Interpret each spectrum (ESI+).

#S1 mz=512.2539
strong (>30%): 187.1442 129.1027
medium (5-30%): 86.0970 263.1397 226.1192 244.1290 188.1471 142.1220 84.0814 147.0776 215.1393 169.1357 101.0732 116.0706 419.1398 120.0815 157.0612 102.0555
By mass alone: 157.0612 C6H9N2O3+, 129.1027 C6H13N2O+, 120.0815 C8H10N+, 116.0706 C5H10NO2+, 102.0555 C4H8NO2+, 86.0970 C5H12N+, 84.0814 C5H10N+. Often a marker: 86.0970 (leucine or isoleucine immonium); isomers are possible. Ranked ion formulas (unconfirmed): C23H38N5O6S+ (score 0.10, explains 81%). Observed at 175 s.

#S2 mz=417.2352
strong (>30%): 136.0756 [C8H10NO+] 223.1075 [C11H15N2O3+ (loss of C7H18N2O4)] 86.0968 [C5H12N+] 120.0810 [C8H10N+] 178.0868 [C10H12NO2+]
medium (5-30%): 143.1176 [C7H15N2O+] 171.1143 157.1338 [C8H17N2O+] 158.0942 70.0667 175.1187 [C6H15N4O2+] 215.1135 [C8H15N4O3+] 72.0815 [C4H10N+] 116.0705 [C5H10NO2+] 172.0718 [C6H10N3O3+] 87.0553 [C3H7N2O+] 224.1111 160.0744
Tentative composition C18H33N4O7+. The call may need more than this one scan. Observed at 180 s.

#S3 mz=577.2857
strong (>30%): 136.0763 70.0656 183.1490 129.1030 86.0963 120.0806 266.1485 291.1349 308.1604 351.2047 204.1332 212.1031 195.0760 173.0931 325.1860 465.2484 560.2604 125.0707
Mass differences fit NH3 to 560.2604. By mass alone: 136.0763 C8H10NO+, 129.1030 C6H13N2O+, 120.0806 C8H10N+, 86.0963 C5H12N+, 70.0656 C4H8N+. Often a marker: 136.0763 (tyrosine immonium), 120.0806 (phenylalanine immonium), 86.0963 (leucine or isoleucine immonium); isomers are possible. Observed at 176 s.

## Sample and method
Organism: Acinonyx jubatus
Acquired on: maXis
Treatment: beef-only diet
Method: C18 UHPLC, maXis Q-TOF, positive mode
Extract: 50% methanol
Material: feces
Title: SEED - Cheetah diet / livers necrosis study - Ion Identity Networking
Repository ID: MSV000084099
